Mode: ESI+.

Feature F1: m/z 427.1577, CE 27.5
150.078 → 100 C6H8N5+
295.115 → 31 C11H15N6O4+ loss of C5H8O4
427.159 → 1 C16H23N6O8+ (precursor)
Interpretation: Tentatively CC(O)C(NC(=O)N(C)c1ncnc2c1ncn2C1OC(CO)C(O)C1O)C(=O)O (C16H22N6O8, [M+H]+). Estimated probability 0.68.
Chance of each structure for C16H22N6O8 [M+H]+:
CC(O)C(NC(=O)N(C)c1ncnc2c1ncn2C1OC(CO)C(O)C1O)C(=O)O: 0.68
CN(C(=O)NC1OCC(O)C1O)c1ncnc2c1ncn2C1OC(CO)C(O)C1O: 0.04
CC(O)C(NC(=O)N(C)c1ncnc2c1ncn2C1(CO)OCC(O)C1O)C(=O)O: 0.03
something else: 0.25

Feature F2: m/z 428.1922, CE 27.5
207.065 → 100 C11H11O4+
428.189 → 27 C20H30NO9+ (precursor)
369.118 → 11 C17H21O9+ loss of C3H9N
163.039 → 9 C9H7O3+
70.066 → 2
72.082 → 2
254.113 → 1
Interpretation: Likely formula C20H30NO9 ([M]+, ion C20H30NO9+). Class: Cinnamic acids and derivatives. Estimated probability 0.73.
Chance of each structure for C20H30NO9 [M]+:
C[N+](C)(C)CCOC(=O)C=Cc1ccc(O)c(OC2OC(CO)C(O)C(O)C2O)c1 (in silico): 0.10
C[N+](C)(C)CCOC(=O)C=Cc1ccc(OC2OC(CO)C(O)C(O)C2O)c(O)c1 (in silico): 0.06
something else: 0.84

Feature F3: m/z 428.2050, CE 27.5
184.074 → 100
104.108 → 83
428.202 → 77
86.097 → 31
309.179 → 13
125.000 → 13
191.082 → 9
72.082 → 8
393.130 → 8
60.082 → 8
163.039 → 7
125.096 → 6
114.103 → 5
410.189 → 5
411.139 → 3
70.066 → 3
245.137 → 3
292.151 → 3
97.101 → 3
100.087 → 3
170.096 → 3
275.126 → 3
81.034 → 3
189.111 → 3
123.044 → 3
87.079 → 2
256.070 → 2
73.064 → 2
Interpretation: Fragments with one fitting formula: 125.096 C8H13O+, 114.103 C5H12N3+, 104.108 C5H14NO+, 86.097 C5H12N+. Commonly read as 104.108 (choline), though other structures fit.

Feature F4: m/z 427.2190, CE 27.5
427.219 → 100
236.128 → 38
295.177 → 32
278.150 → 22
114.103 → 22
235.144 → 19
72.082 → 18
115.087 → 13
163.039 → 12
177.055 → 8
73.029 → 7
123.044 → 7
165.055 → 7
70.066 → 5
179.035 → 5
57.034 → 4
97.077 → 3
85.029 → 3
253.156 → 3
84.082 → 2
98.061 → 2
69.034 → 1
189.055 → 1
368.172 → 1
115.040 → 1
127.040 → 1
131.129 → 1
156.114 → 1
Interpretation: Neutral losses: C5H8O4 to 295.177. Fragments with one fitting formula: 123.044 C7H7O2+, 115.087 C5H11N2O+, 114.103 C5H12N3+, 97.077 C5H9N2+, 85.029 C4H5O2+. Formula candidates: C19H31N4O7+ (80% of fragment height).

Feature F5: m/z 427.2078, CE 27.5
427.210 → 100 C20H31N2O8+ (precursor)
247.144 → 75 C14H19N2O2+ loss of C6H12O6
265.155 → 55 C14H21N2O3+ loss of C6H10O5
295.176 → 18 C13H27O7+ loss of C7H4N2O
179.034 → 15 C9H7O4+
236.128 → 9 C13H18NO3+ loss of C7H13NO5
85.029 → 9 C4H5O2+
72.082 → 8 C4H10N+
207.077 → 8 C10H11N2O3+
409.124 → 7
114.103 → 7
278.149 → 6
69.034 → 6 C4H5O+
201.138 → 5 C13H17N2+
235.144 → 5 C13H19N2O2+ loss of C7H12O6
229.134 → 4 C14H17N2O+ loss of C6H14O7
70.066 → 4 C4H8N+
97.029 → 4 C5H5O2+
163.039 → 4 C9H7O3+
81.034 → 4 C5H5O+
115.087 → 4 C5H11N2O+
189.066 → 4 C10H9N2O2+
73.029 → 3
127.039 → 3
99.044 → 2
123.044 → 2
165.055 → 2
177.055 → 2
Interpretation: Best ion formula, uncertain: C20H31N2O8+. Estimated probability 0.63.

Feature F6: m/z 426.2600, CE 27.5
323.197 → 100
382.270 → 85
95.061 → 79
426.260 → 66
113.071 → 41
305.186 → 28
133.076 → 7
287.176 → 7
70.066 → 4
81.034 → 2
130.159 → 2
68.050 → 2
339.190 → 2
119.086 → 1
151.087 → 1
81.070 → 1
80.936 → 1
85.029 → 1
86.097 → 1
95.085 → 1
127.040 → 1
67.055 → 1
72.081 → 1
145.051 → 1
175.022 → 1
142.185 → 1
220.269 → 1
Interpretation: Neutral losses: CO2 to 382.270. Formula candidates: C21H36N3O6+ (82% of fragment height). Top candidate: [M+H]+ of C21H35N3O6. Under C21H36N3O6+: peaks explained: 382.270 C20H36N3O4+, 323.197 C17H27N2O4+, 305.186 C17H25N2O3+, 133.076 C8H9N2+, 113.071 C5H9N2O+, 95.061 C5H7N2+.

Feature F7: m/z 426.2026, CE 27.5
72.082 → 100 C4H10N+
120.081 → 70 C8H10N+
245.129 → 54 C14H17N2O2+ loss of C9H11NO3
217.134 → 49 C13H17N2O+
70.066 → 42 C4H8N+
426.203 → 42 C23H28N3O5+ (precursor)
174.128 → 34 C12H16N+
355.128 → 21
146.060 → 21 C9H8NO+
136.076 → 20 C8H10NO+
339.134 → 18 C19H19N2O4+ loss of C4H9NO
130.065 → 11 C9H8N+
293.129 → 9 C18H17N2O2+ loss of C5H11NO3
309.124 → 9 C18H17N2O3+ loss of C5H11NO2
172.112 → 8 C12H14N+
200.107 → 8 C13H14NO+
182.081 → 8 C9H12NO3+
91.055 → 7 C7H7+
409.176 → 7 C23H25N2O5+ loss of NH3
55.055 → 7 C4H7+
147.092 → 5 C9H11N2+
162.055 → 4 C9H8NO2+
105.070 → 3
165.054 → 3
323.196 → 2
245.153 → 2
98.061 → 2
95.061 → 2
Interpretation: Likely formula C23H27N3O5 ([M+H]+, ion C23H28N3O5+). Estimated probability 0.84.
Chance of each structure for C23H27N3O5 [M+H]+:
Pro-Phe-Tyr, O=C(O)C(Cc1ccc(O)cc1)NC(=O)C(Cc1ccccc1)NC(=O)C1CCCN1: 0.30
something else: 0.70

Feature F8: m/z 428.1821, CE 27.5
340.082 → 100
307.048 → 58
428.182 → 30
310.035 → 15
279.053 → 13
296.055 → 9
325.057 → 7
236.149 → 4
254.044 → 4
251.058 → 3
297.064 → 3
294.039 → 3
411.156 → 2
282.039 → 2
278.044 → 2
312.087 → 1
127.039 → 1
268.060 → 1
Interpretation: Formula candidates: C22H26N3O6+ (57% of fragment height). Top candidate: [M+H]+ of C22H25N3O6. Under C22H26N3O6+: main product ions: 340.082 C18H14NO6+, 296.055 C16H10NO5+.

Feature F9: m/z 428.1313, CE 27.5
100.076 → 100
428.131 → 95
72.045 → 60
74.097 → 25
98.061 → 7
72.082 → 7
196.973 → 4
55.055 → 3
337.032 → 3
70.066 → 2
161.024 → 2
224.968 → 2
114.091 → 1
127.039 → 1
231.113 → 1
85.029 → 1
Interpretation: Fragments with one fitting formula: 100.076 C5H10NO+, 98.061 C5H8NO+.

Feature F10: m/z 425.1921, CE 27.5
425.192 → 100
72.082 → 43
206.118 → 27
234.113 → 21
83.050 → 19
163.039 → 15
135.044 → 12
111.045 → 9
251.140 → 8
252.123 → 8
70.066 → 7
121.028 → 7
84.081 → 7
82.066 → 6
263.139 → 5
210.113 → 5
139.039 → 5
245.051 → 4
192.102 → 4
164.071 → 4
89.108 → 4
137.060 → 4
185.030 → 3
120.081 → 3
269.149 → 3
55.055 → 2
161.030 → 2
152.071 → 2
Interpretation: Neutral losses: C6H10O5 to 263.139. Fragments with one fitting formula: 139.039 C7H7O3+, 137.060 C8H9O2+, 120.081 C8H10N+, 111.045 C6H7O2+, 89.108 C4H13N2+, 84.081 C5H10N+, 83.050 C5H7O+. Commonly read as 84.081 (lysine or pipecolate immonium), though other structures fit.

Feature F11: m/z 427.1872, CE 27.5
177.055 → 100 C10H9O3+
145.029 → 53 C9H5O2+
131.049 → 20 C9H7O+
233.128 → 14 C13H17N2O2+ loss of C10H10O4
427.187 → 14 C23H27N2O6+ (precursor)
151.076 → 11 C9H11O2+
122.097 → 11 C8H12N+
251.139 → 11 C13H19N2O3+ loss of C10H8O3
105.070 → 10 C8H9+
234.112 → 7 C13H16NO3+ loss of C10H11NO3
205.134 → 6 C12H17N2O+
103.055 → 5 C8H7+
117.034 → 5 C8H5O+
84.045 → 4 C4H6NO+
279.134 → 4
81.071 → 2
107.086 → 2
133.102 → 2
121.101 → 1
173.133 → 1
149.060 → 1
95.086 → 1
93.070 → 1
119.086 → 1
187.123 → 1
147.117 → 1
69.071 → 1
72.081 → 1
Interpretation: Tentatively COc1cc(C=CC(=O)NCCCNC(=O)C=Cc2ccc(O)c(OC)c2)ccc1O (C23H26N2O6, [M+H]+). Estimated probability 0.52.
Chance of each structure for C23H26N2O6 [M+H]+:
COc1cc(C=CC(=O)NCCCNC(=O)C=Cc2ccc(O)c(OC)c2)ccc1O: 0.52
something else: 0.48

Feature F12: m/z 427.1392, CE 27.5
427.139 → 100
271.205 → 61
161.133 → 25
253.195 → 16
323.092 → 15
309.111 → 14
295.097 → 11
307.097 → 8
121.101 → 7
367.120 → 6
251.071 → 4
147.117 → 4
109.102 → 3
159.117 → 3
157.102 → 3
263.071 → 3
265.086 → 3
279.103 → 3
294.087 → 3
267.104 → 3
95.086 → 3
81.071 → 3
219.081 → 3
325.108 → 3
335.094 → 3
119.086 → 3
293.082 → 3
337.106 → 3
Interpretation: Neutral losses: C5H8O4 to 295.097. Fragments with one fitting formula: 161.133 C12H17+, 159.117 C12H15+, 157.102 C12H13+, 147.117 C11H15+, 121.101 C9H13+, 109.102 C8H13+.

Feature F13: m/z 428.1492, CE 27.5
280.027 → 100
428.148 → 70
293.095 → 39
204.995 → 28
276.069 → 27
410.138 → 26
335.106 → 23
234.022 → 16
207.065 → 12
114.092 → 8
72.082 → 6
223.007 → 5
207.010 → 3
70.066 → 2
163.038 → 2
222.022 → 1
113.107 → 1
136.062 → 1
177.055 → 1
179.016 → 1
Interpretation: Neutral losses: H2O to 410.138. Formula candidates: C18H26N3O7S+ (94% of fragment height). Top candidate: [M+H]+ of C18H25N3O7S. Under C18H26N3O7S+: fragments: 410.138 C18H24N3O6S+, 335.106 C16H19N2O4S+, 293.095 C14H17N2O3S+, 280.027 C12H10NO5S+, 276.069 C14H14NO3S+, 234.022 C11H8NO3S+, 223.007 C10H7O4S+, 207.065 C11H11O4+, 114.092 C6H12NO+, 72.082 C4H10N+.

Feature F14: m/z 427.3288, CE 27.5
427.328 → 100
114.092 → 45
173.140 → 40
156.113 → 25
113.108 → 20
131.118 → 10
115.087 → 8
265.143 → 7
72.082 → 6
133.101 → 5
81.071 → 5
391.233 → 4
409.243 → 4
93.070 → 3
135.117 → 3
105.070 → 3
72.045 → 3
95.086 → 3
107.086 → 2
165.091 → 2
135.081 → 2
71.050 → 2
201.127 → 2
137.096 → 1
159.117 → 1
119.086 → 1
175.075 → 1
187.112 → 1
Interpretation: Fragments with one fitting formula: 173.140 C7H17N4O+, 165.091 C10H13O2+, 156.113 C7H14N3O+, 135.117 C10H15+, 135.081 C9H11O+, 133.101 C10H13+, 131.118 C6H15N2O+, 115.087 C5H11N2O+, 114.092 C6H12NO+, 113.108 C6H13N2+, 107.086 C8H11+, 105.070 C8H9+, 95.086 C7H11+, 93.070 C7H9+, 72.045 C3H6NO+.

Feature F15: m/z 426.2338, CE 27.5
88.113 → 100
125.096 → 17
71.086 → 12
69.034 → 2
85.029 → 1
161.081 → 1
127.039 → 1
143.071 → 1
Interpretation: Formula candidates: C18H36NO10+ (79% of fragment height). Under C18H36NO10+: fragments: 125.096 C8H13O+, 71.086 C5H11+.

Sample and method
Species named by the depositors: Selaginella moellendorffii
Instrument: Q Exactive
Study: Reference metabolome of Selaginella moellendorffii, several tissues, redundant spectra removed
